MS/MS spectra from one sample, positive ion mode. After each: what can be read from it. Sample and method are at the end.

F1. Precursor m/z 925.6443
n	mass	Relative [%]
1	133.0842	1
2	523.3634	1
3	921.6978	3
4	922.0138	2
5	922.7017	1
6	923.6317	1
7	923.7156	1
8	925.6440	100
Best ion formula, uncertain: C46H94NaO16+. Another ion of the same compound would help confirm this. Retention time: 7.6 min.

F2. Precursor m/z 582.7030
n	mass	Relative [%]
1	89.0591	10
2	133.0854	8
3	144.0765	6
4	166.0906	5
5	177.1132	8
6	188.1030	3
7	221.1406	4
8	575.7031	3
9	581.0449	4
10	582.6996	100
Small ions: 144.0765 C5H10N3O2+, 89.0591 C4H9O2+. Commonly read as 89.0591 (polyethylene glycol unit), though other structures fit. Formula: undetermined. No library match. Retention time: 7.8 min.

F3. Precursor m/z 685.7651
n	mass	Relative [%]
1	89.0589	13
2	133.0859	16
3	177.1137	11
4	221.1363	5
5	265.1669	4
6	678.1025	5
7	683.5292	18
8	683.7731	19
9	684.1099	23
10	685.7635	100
Small ions: 133.0859 C6H13O3+, 89.0589 C4H9O2+. Commonly read as 133.0859 (polyethylene glycol unit), 89.0589 (polyethylene glycol unit), though other structures fit. Formula: undetermined. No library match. Retention time: 7.7 min.

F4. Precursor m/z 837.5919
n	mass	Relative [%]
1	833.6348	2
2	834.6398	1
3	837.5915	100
Best ion formula, uncertain: C42H86NaO14+. Another ion of the same compound would help confirm this. Retention time: 7.6 min.

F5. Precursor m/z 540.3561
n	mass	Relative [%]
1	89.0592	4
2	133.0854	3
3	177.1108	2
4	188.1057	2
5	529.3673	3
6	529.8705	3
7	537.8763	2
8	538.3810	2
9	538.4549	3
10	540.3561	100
Small ions: 89.0592 C4H9O2+. Commonly read as 89.0592 (polyethylene glycol unit), though other structures fit. Formula: undetermined. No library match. Retention time: 7.5 min.

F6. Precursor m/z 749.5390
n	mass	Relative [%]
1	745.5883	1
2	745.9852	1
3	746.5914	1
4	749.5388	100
Best ion formula, uncertain: C38H78NaO12+. Another ion of the same compound would help confirm this. Retention time: 7.6 min.

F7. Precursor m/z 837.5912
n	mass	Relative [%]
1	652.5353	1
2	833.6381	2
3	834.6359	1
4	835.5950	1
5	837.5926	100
Best ion formula, uncertain: C42H86NaO14+. Another ion of the same compound would help confirm this. Retention time: 7.6 min.

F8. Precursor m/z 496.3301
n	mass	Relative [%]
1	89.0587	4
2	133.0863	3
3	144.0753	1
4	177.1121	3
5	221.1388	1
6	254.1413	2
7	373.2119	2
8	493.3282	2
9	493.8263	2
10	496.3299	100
Small ions: 133.0863 C6H13O3+. Commonly read as 133.0863 (polyethylene glycol unit), though other structures fit. Formula: undetermined. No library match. Retention time: 7.5 min.

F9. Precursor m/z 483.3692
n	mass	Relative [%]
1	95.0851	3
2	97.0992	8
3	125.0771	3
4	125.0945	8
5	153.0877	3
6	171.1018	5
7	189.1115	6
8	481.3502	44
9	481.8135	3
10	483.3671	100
Best ion formula, uncertain: C28H51O6+. A better scan would help confirm this. Retention time: 7.6 min.

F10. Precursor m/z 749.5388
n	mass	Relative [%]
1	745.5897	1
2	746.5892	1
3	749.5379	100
Best ion formula, uncertain: C38H78NaO12+. Another ion of the same compound would help confirm this. Retention time: 7.6 min.

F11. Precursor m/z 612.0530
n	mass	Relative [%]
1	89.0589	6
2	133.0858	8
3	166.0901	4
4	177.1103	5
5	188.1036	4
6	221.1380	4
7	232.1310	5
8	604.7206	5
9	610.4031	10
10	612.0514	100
Small ions: 133.0858 C6H13O3+, 89.0589 C4H9O2+. Commonly read as 133.0858 (polyethylene glycol unit), 89.0589 (polyethylene glycol unit), though other structures fit. Formula: undetermined. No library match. Retention time: 7.8 min.

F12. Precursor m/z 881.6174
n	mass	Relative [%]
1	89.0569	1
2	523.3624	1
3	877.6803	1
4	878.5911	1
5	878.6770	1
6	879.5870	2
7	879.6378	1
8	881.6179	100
Best ion formula, uncertain: C44H90NaO15+. Another ion of the same compound would help confirm this. Retention time: 7.6 min.

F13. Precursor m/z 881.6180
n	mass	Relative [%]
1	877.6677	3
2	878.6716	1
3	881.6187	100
Best ion formula, uncertain: C44H90NaO15+. Another ion of the same compound would help confirm this. Retention time: 7.6 min.

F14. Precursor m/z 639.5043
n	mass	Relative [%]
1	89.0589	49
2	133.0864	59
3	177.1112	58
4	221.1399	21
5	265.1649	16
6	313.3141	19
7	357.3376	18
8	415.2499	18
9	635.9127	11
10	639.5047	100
Best ion formula, uncertain: C34H71O10+. A better scan would help confirm this. (p = 0.78). Retention time: 7.7 min.
Chance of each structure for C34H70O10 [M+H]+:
- CCCCCCCCCCCCCCCCOCCOCCOCCOCCOCCOCCOCCOCCOCCO: 15%
- CC(C)(C)OCCCCCCCCCCCCCCOCCOCCOCCOCCOCCOCCOCCOCCO: 4%
- something else: 81%
Annotated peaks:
- 265.1649 C12H25O6+
- 639.5047 precursor

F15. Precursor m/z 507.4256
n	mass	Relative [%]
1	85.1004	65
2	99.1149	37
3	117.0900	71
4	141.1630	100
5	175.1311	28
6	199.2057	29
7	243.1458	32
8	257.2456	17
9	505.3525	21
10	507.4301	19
Ion C28H59O7+, likely [M+H]+ of C28H58O7; structure open. A better scan would help confirm this. (p = 0.77). Retention time: 7.6 min.
Chance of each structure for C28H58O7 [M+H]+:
- CCCCCCCCCCOCC(C)OCC(C)OCC(C)OCC(C)OCC(C)OCC(C)O (in silico): 10%
- something else: 90%
Annotated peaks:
- 85.1004 C6H13+
- 117.0900 C6H13O2+
- 141.1630 C10H21+
- 199.2057 C13H27O+
- 507.4301 precursor

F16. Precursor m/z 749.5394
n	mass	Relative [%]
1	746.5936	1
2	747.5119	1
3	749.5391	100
Best ion formula, uncertain: C38H78NaO12+. Another ion of the same compound would help confirm this. Retention time: 7.7 min.

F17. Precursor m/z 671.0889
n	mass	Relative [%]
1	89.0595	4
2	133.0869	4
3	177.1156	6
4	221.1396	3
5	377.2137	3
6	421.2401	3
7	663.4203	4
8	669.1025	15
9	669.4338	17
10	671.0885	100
Small ions: 89.0595 C4H9O2+. Commonly read as 89.0595 (polyethylene glycol unit), though other structures fit. Formula: undetermined. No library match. Retention time: 7.7 min.

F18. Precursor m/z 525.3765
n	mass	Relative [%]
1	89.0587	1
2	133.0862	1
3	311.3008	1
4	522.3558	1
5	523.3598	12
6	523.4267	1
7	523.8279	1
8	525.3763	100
Ion C28H54NaO7+, likely [M+Na]+ of C28H54O7; structure open. Retention time: 7.5 min.

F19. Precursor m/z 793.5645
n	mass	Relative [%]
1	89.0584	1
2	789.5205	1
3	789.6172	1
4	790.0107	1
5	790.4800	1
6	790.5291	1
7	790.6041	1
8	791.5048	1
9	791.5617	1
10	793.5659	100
Best ion formula, uncertain: C40H82NaO13+. Another ion of the same compound would help confirm this. Retention time: 7.6 min.

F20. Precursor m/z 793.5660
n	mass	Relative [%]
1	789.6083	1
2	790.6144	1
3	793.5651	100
Best ion formula, uncertain: C40H82NaO13+. Another ion of the same compound would help confirm this. Retention time: 7.6 min.

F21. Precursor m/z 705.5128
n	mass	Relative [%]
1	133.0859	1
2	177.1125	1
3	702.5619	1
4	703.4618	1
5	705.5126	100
Best ion formula, uncertain: C36H74NaO11+. Another ion of the same compound would help confirm this. Retention time: 7.7 min.

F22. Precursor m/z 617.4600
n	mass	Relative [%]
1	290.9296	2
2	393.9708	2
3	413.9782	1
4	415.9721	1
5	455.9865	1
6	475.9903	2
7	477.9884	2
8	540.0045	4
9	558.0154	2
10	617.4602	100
Ion formula C32H66NaO9+; adduct and structure open. Another ion of the same compound would help confirm this. Retention time: 7.7 min.

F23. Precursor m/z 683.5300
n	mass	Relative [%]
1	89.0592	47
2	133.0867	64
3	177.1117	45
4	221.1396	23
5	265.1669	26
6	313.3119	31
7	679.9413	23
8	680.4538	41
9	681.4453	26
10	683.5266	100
Best ion formula, uncertain: C36H75O11+. A better scan would help confirm this. Retention time: 7.6 min.

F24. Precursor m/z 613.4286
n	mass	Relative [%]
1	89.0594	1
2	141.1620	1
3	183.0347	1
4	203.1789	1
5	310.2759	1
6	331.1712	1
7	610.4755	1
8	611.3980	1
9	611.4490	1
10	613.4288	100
Best ion formula, uncertain: C32H62NaO9+. A better scan would help confirm this. Retention time: 7.5 min.

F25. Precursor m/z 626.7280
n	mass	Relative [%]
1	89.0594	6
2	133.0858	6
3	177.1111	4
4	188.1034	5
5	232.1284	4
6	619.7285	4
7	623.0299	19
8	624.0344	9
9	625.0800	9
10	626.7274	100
Small ions: 133.0858 C6H13O3+, 89.0594 C4H9O2+. Commonly read as 133.0858 (polyethylene glycol unit), 89.0594 (polyethylene glycol unit), though other structures fit. Formula: undetermined. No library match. Retention time: 7.8 min.

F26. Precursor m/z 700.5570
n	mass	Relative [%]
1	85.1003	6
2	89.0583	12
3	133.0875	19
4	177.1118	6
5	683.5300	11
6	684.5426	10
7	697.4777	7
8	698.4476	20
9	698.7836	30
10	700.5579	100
Best ion formula, uncertain: C36H78NO11+. A better scan would help confirm this. Retention time: 7.7 min.

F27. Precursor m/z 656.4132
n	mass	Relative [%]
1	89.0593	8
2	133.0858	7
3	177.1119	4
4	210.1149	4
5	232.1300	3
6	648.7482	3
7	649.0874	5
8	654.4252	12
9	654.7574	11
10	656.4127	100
Small ions: 133.0858 C6H13O3+, 89.0593 C4H9O2+. Commonly read as 133.0858 (polyethylene glycol unit), 89.0593 (polyethylene glycol unit), though other structures fit. Formula: undetermined. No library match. Retention time: 7.7 min.

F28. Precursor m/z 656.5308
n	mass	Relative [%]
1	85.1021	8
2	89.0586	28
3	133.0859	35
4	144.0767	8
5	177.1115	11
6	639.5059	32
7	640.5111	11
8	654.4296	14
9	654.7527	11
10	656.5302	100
Tentatively CCCCCCCCCCCCCCCCOCCOCCOCCOCCOCCOCCOCCOCCOCCO or a related isomer (C34H70O10, [M+NH4]+). A better scan would help confirm this. (p = 0.50). Retention time: 7.7 min.
Chance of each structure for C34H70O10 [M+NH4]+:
- CCCCCCCCCCCCCCCCOCCOCCOCCOCCOCCOCCOCCOCCOCCO: 31%
- something else: 69%
Annotated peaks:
- 639.5059 C34H71O10+ (NH3 lost)
- 656.5302 precursor

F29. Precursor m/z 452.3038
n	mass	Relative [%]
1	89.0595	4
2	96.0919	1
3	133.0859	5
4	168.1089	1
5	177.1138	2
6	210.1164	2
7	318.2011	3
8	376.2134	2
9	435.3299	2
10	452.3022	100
Small ions: 133.0859 C6H13O3+, 89.0595 C4H9O2+. Commonly read as 133.0859 (polyethylene glycol unit), 89.0595 (polyethylene glycol unit), though other structures fit. Tentative formulas, best first: C22H46NO6S+ (score 0.11, explains 41%). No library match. Retention time: 7.6 min.

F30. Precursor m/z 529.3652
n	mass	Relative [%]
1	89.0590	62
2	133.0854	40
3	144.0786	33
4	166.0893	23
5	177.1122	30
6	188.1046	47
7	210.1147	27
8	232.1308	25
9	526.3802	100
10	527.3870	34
Small ions: 89.0590 C4H9O2+. Commonly read as 89.0590 (polyethylene glycol unit), though other structures fit. Formula: undetermined. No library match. Retention time: 7.5 min.
